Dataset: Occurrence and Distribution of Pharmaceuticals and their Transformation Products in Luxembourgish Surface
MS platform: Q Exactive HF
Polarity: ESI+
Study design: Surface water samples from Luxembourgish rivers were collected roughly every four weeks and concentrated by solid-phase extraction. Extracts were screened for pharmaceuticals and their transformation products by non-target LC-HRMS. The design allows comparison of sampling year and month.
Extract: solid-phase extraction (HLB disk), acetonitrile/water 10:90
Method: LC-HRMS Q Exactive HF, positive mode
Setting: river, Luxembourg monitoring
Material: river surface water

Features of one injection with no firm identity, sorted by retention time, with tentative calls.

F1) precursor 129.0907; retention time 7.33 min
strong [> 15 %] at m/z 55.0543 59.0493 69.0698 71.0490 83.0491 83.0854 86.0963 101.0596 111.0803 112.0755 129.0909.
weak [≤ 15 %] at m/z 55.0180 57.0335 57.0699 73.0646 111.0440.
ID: Precursor loses H2O to 111.0803, C2H4 to 101.0596, CH2O2 to 83.0854, C2H4O2 to 69.0698. Fragments with one fitting formula: 83.0854 C6H11+, 69.0698 C5H9+, 59.0493 C3H7O+, 57.0699 C4H9+, 57.0335 C3H5O+, 55.0543 C4H7+, 55.0180 C3H3O+.

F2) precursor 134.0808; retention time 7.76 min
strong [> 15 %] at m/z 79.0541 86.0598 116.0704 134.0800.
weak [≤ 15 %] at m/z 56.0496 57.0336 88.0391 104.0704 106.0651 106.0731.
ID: Precursor loses H2O to 116.0704, CH2O to 104.0704, C2H6O to 88.0391. Fragments with one fitting formula: 116.0704 C5H10NO2+, 104.0704 C4H10NO2+, 88.0391 C3H6NO2+, 86.0598 C4H8NO+, 57.0336 C3H5O+, 56.0496 C3H6N+.

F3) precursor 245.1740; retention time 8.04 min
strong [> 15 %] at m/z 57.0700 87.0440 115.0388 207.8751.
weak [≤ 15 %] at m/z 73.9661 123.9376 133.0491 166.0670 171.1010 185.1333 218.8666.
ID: C13H25O4+; most likely C13H24O4 as [M+H]+. No structure assigned. Likely class: Fatty Acyls. Confidence 0.79.
Peaks:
  m/z 57.0700 C4H9+
  m/z 87.0440 C4H7O2+
  m/z 115.0388 C5H7O3+
  m/z 133.0491 C5H9O4+
  m/z 171.1010 C9H15O3+ (C4H10O lost)

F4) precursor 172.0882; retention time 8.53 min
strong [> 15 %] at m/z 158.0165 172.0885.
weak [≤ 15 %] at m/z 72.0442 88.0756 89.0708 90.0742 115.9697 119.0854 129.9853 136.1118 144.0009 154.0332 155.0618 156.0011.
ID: Precursor loses NH3 to 155.0618, HCl to 136.1118. Fragments with one fitting formula: 136.1118 C9H14N+, 119.0854 C9H11+.

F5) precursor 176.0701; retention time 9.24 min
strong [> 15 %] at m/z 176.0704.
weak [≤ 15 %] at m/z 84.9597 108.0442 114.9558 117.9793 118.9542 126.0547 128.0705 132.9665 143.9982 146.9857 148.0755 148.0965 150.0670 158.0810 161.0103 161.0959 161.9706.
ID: Composition C10H10NO2+; not identified further.

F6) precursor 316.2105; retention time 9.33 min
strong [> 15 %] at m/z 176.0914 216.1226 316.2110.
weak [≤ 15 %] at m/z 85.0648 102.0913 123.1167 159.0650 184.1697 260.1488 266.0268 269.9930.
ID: [M+H]+ of C16H29NO5; best candidate, uncertain: COC(=O)CCC(=O)OCCN1C(C)(C)CC(O)CC1(C)C. Confidence 0.64.
Possible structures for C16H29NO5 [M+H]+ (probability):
  COC(=O)CCC(=O)OCCN1C(C)(C)CC(O)CC1(C)C, p=0.64
  C=C(CC(=O)OC)OOCCN1C(C)(C)CC(O)CC1(C)C, p=0.06
  COC(=O)CCC(=O)OCCN1C(C)(C)CCC(O)C1(C)C, p=0.03
  other, p=0.27
Peaks:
  m/z 159.0650 C7H11O4+
  m/z 176.0914 C7H14NO4+
  m/z 216.1226 C10H18NO4+
  m/z 316.2110 C16H30NO5+ (precursor)

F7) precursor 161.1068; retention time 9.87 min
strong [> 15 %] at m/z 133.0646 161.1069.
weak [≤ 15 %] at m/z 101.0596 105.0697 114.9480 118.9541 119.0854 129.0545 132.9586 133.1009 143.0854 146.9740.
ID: Tentative composition C10H13N2+. This scan alone may not settle the call.

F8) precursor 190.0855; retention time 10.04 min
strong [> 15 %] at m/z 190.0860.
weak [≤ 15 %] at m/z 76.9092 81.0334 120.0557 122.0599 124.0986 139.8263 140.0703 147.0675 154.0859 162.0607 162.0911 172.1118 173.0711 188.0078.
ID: C11H12NO2+; most likely C11H11NO2 as [M+H]+. No structure assigned. Confidence 0.83.
Possible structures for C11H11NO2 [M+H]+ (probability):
  4-(furan-2-ylmethylamino)phenol, Oc1ccc(NCc2ccco2)cc1, p=0.09
  5-[3-(furan-3-yl)prop-2-enyl]-4-methyl-1,3-oxazole, Cc1ncoc1CC=Cc1ccoc1, p=0.07
  (3,3-dimethylindol-5-yl) formate, CC1(C)C=Nc2ccc(OC=O)cc21, p=0.03
  other, p=0.81
Peaks:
  m/z 81.0334 C5H5O+
  m/z 122.0599 C7H8NO+ (C4H4O lost)
  m/z 140.0703 C7H10NO2+ (C4H2 lost)
  m/z 147.0675 C9H9NO+•
  m/z 162.0911 C10H12NO+ (CO lost)
  m/z 190.0860 C11H12NO2+ (precursor)

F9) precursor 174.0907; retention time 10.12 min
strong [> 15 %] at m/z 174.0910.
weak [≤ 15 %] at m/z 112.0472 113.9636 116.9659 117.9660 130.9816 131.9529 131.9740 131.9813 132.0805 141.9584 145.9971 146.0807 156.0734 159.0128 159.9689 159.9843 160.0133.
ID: Precursor loses C2H2O to 132.0805. Fragments with one fitting formula: 132.0805 C9H10N+.

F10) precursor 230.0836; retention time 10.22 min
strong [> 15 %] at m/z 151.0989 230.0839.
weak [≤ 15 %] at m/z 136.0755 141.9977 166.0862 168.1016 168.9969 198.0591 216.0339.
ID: [M+H]+ of C10H15NO3S; best candidate, uncertain: 4-methoxy-3,5-dimethyl-2-(methylsulfonylmethyl)pyridine, COc1c(C)cnc(CS(C)(=O)=O)c1C. Confidence 0.66.
Possible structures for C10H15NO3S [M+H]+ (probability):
  4-methoxy-3,5-dimethyl-2-(methylsulfonylmethyl)pyridine, COc1c(C)cnc(CS(C)(=O)=O)c1C, p=0.66
  other, p=0.34
Peaks:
  m/z 136.0755 C8H10NO+ (C2H6O2S lost)
  m/z 151.0989 C9H13NO+•
  m/z 166.0862 C9H12NO2+ (CH4OS lost)
  m/z 168.1016 C9H14NO2+ (CH2OS lost)
  m/z 230.0839 C10H16NO3S+ (precursor)

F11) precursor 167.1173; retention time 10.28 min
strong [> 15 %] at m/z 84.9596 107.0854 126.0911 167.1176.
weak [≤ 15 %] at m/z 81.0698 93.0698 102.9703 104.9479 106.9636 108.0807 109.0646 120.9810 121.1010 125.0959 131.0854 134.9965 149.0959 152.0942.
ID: Tentative composition C9H15N2O+.

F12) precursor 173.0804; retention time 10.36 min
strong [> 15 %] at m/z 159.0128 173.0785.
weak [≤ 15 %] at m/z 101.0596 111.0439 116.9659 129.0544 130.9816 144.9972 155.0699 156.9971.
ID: Composition C8H13O4+; not identified further. May be an in-source fragment. Some main peaks are unassigned, so the spectrum may be mixed.

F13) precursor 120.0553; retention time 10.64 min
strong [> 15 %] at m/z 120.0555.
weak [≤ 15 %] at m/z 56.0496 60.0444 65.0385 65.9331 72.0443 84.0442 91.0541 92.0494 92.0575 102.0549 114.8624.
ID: Composition C6H6N3+; not identified further.

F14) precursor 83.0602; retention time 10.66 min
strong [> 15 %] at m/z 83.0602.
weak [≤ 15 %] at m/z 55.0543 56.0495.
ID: Composition C4H7N2+; not identified further. May be an in-source fragment.

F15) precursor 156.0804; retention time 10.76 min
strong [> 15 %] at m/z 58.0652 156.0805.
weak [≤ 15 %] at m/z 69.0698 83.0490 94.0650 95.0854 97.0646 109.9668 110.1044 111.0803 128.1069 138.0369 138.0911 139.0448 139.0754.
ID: Composition C11H10N+; not identified further.

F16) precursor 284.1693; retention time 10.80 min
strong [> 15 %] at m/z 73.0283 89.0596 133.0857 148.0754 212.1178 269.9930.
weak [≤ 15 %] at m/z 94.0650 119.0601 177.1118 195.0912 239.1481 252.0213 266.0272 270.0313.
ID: Composition C11H26NO7+; not identified further. This scan alone may not settle the call.

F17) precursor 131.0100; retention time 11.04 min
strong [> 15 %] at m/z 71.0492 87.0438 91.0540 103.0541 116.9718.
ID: Unassigned.

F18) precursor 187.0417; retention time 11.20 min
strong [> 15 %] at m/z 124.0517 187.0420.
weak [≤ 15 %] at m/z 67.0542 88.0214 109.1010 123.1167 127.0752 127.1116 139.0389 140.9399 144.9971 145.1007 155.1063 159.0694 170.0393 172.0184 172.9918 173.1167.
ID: C8H11O3S+; most likely C8H10O3S as [M+H]+. No structure assigned. Confidence 0.90.
Possible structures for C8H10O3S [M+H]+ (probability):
  COc1cc([S+](C)[O-])ccc1O (in silico), p=0.11
  other, p=0.89
Peaks:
  m/z 67.0542 C5H7+
  m/z 124.0517 C7H8O2+•
  m/z 127.0752 C7H11O2+ (COS lost)
  m/z 139.0389 C7H7O3+ (CH4S lost)
  m/z 170.0393 C8H10O2S+•
  m/z 172.0184 C7H8O3S+•
  m/z 187.0420 C8H11O3S+ (precursor)

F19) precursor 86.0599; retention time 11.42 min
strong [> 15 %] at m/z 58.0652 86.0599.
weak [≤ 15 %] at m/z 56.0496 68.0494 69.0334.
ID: C4H8NO+; most likely C4H7NO as [M+H]+. No structure assigned. Confidence 0.85.
Possible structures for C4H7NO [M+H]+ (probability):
  Methacrylamide, C=C(C)C(N)=O, p=0.24
  3-aminobut-3-en-2-one, C=C(N)C(C)=O, p=0.03
  other, p=0.73
Peaks:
  m/z 58.0652 C3H8N+ (CO lost)
  m/z 68.0494 C4H6N+ (H2O lost)
  m/z 69.0334 C4H5O+ (NH3 lost)
  m/z 86.0599 C4H8NO+ (precursor)

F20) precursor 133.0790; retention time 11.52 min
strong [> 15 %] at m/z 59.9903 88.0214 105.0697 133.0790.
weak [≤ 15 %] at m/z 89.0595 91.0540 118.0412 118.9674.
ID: Likely Tetramethylthiourea, CN(C)C(=S)N(C)C (C5H12N2S, [M+H]+). Confidence 0.72.
Possible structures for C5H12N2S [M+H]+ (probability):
  Tetramethylthiourea, CN(C)C(=S)N(C)C, p=0.72
  other, p=0.28
Peaks:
  m/z 59.9903 CH2NS+ (C4H11N lost)
  m/z 88.0214 C3H6NS+ (C2H7N lost)
  m/z 133.0790 C5H13N2S+ (precursor)

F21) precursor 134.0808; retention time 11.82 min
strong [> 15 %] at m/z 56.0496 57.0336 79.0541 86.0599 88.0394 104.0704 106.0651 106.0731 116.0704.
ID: Precursor loses H2O to 116.0704, CH2O to 104.0704, C2H6O to 88.0394. Fragments with one fitting formula: 116.0704 C5H10NO2+, 104.0704 C4H10NO2+, 88.0394 C3H6NO2+, 86.0599 C4H8NO+, 57.0336 C3H5O+, 56.0496 C3H6N+.

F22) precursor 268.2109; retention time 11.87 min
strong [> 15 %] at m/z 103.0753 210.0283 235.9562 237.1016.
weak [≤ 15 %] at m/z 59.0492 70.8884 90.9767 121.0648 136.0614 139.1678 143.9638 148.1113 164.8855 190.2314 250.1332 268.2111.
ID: Fragments with one fitting formula: 59.0492 C3H7O+.

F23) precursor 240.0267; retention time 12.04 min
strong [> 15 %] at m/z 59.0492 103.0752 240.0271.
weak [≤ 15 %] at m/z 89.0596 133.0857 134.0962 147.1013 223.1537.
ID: Ranked ion formulas (unconfirmed): C6H11NO7P+ (60% of fragment height). Fragments with one fitting formula: 59.0492 C3H7O+.

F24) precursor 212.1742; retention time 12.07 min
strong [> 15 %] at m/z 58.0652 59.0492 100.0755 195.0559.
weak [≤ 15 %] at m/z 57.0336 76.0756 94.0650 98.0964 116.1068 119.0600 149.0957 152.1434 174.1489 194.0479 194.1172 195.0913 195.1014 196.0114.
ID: Fragments with one fitting formula: 94.0650 C6H8N+, 59.0492 C3H7O+, 58.0652 C3H8N+.

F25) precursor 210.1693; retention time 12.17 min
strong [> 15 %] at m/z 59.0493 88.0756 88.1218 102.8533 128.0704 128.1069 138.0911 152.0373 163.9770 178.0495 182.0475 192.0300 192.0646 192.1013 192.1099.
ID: Tentative composition C9H24NO4+. Another ion of the same compound would help confirm this.
